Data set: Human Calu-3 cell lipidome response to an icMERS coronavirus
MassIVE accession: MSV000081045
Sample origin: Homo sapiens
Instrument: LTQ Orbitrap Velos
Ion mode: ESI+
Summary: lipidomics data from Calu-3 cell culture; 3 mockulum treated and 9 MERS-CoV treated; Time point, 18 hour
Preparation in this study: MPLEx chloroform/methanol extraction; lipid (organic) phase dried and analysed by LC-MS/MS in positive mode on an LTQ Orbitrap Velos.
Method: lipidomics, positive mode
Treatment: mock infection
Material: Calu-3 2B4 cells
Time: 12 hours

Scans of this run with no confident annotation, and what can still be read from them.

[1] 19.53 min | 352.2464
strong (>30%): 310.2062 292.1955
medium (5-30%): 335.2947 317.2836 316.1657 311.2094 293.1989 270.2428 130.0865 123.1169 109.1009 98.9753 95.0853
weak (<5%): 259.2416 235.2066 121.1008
Small ions: 130.0865 C6H12NO2+, 123.1169 C9H15+, 109.1009 C8H13+, 95.0853 C7H11+. Formula: undetermined. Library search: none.

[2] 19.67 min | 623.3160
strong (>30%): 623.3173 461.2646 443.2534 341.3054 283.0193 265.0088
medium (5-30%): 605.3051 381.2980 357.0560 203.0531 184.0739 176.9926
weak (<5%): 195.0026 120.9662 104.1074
Likely the lipid LPI 18:0 (C27H53O12P, [M+Na]+).
Peak assignments: 176.9926 C3H7NaO5P+; 195.0026 C3H9NaO6P+; 203.0531 C6H12NaO6+; 265.0088 C6H11NaO8P+; 283.0193 C6H13NaO9P+; 341.3054 C21H41O3+; 357.0560 C9H19NaO11P+; 381.2980 C21H42NaO4+; 443.2534 C21H41NaO6P+ (C6H12O6 lost); 461.2646 C21H43NaO7P+ (C6H10O5 lost); 605.3051 C27H51NaO11P+ (H2O lost); 623.3173 precursor

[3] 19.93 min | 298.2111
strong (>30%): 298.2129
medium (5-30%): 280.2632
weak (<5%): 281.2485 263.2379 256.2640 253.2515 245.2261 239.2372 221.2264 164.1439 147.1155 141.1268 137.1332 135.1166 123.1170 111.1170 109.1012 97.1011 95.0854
Small ions: 164.1439 C11H18N+, 135.1166 C10H15+, 123.1170 C9H15+, 111.1170 C8H15+, 109.1012 C8H13+, 97.1011 C7H13+, 95.0854 C7H11+. Formula: undetermined. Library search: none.

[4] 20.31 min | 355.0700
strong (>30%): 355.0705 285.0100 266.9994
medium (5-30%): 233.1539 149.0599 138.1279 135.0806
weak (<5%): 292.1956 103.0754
Likely siloxane background ion.

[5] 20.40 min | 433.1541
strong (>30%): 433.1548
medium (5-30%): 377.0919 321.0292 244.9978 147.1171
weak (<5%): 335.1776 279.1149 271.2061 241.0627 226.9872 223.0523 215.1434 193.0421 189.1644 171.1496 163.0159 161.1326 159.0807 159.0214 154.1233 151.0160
Neutral losses: C4H8 to 377.0919. Small ions: 171.1496 C9H19N2O+, 161.1326 C12H17+, 147.1171 C11H15+. Formula candidates: C24H27NaO4P+, score 0.18. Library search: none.

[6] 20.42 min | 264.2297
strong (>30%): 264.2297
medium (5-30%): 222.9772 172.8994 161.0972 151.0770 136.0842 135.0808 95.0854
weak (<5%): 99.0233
Formula: undetermined. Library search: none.

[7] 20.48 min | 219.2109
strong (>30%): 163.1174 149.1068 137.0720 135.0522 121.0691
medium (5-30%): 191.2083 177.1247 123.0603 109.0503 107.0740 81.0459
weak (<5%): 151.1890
Composition C16H27+; not identified further. A better scan would help confirm this. Some main peaks are unassigned, so the spectrum may be mixed.

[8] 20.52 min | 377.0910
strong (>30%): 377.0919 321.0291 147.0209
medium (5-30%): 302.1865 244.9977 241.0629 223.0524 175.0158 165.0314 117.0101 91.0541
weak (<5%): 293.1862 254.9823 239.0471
Likely metal adduct ion.

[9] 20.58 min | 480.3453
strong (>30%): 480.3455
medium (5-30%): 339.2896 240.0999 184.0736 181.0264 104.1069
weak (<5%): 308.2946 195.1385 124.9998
Likely formula C24H50NO6P ([M+H]+, ion C24H51NO6P+). Class: Glycerophospholipids.
Peak assignments: 104.1069 C5H14NO+; 124.9998 C2H6O4P+; 181.0264 C5H10O5P+; 184.0736 C5H15NO4P+; 240.0999 C8H19NO5P+; 308.2946 C20H38NO+ (C4H13O5P lost); 339.2896 C21H39O3+ (C3H12NO3P lost); 480.3455 precursor

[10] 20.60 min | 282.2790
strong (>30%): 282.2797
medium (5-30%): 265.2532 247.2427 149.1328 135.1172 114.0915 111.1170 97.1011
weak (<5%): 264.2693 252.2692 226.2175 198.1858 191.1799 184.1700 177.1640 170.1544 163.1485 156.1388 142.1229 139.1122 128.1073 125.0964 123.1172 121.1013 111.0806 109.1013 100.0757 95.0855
A weak lead: FA 18:1 amide, C18H35NO, [M+H]+.
Peak assignments: 95.0855 C7H11+ (C11H25NO lost); 97.1011 C7H13+ (C11H23NO lost); 100.0757 C5H10NO+ (C13H26 lost); 109.1013 C8H13+ (C10H23NO lost); 111.0806 C7H11O+ (C11H25N lost); 111.1170 C8H15+ (C10H21NO lost); 114.0915 C6H12NO+ (C12H24 lost); 121.1013 C9H13+ (C9H23NO lost); 123.1172 C9H15+ (C9H21NO lost); 125.0964 C8H13O+ (C10H23N lost); 128.1073 C7H14NO+ (C11H22 lost); 135.1172 C10H15+ (C8H21NO lost); 139.1122 C9H15O+ (C9H21N lost); 142.1229 C8H16NO+ (C10H20 lost); 149.1328 C11H17+ (C7H19NO lost); 156.1388 C9H18NO+ (C9H18 lost); 170.1544 C10H20NO+ (C8H16 lost); 184.1700 C11H22NO+ (C7H14 lost); 198.1858 C12H24NO+ (C6H12 lost); 226.2175 C14H28NO+ (C4H8 lost); 247.2427 C18H31+ (H2O + NH3 lost); 252.2692 C17H34N+ (CH2O lost); 264.2693 C18H34N+ (H2O lost); 265.2532 C18H33O+ (NH3 lost); 282.2797 precursor

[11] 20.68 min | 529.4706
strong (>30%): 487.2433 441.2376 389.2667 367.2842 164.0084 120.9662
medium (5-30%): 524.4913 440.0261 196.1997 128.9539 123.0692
Best ion formula, uncertain: C32H62N2NaO2+. Another ion of the same compound would help confirm this. Some main peaks are unassigned, so the spectrum may be mixed.

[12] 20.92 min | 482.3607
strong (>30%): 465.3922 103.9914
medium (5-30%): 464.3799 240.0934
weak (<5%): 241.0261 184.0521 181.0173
Composition C24H53NO6P+; not identified further. A better scan would help confirm this.

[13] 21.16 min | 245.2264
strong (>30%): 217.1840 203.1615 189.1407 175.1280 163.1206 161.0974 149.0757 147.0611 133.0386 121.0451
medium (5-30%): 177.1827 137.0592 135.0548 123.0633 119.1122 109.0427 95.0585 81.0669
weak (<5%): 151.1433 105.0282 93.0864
Best ion formula, uncertain: C18H29+. Another ion of the same compound would help confirm this. Some main peaks are unassigned, so the spectrum may be mixed.

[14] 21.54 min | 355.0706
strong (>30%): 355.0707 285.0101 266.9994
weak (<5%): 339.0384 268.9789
Likely siloxane background ion.

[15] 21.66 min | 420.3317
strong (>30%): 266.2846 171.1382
Best ion formula, uncertain: C22H46NO6+.
Peak assignments: 171.1382 C10H19O2+; 266.2846 C18H36N+ (C4H10O6 lost)

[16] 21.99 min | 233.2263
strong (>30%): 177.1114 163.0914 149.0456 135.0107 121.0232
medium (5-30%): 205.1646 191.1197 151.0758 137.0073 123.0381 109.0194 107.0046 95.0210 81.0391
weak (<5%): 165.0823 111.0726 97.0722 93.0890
Composition C17H29+; not identified further. A better scan would help confirm this. Some main peaks are unassigned, so the spectrum may be mixed.

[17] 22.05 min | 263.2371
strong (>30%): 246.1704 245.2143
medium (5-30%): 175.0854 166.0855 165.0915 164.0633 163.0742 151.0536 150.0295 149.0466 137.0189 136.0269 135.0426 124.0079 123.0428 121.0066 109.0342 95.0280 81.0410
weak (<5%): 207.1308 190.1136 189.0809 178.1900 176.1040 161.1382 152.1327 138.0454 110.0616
Composition C18H31O+; not identified further. A better scan would help confirm this. Some main peaks are unassigned, so the spectrum may be mixed.

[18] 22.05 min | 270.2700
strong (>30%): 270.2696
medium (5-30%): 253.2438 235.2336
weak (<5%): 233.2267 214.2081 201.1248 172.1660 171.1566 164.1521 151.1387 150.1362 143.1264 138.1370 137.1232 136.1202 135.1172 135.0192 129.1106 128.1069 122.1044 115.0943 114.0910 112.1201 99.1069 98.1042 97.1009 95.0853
Neutral losses: NH3 to 253.2438, H2O + NH3 to 235.2336. Formula: undetermined. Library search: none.

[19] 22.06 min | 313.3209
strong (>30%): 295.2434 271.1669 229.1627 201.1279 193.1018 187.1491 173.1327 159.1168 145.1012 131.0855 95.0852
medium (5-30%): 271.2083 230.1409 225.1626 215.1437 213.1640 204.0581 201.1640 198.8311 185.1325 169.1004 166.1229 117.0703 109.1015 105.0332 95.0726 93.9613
Small ions: 109.1015 C8H13+, 105.0332 C7H5O+, 95.0852 C7H11+. Possible markers: 105.0332 (benzoyl). Formula: undetermined. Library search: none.
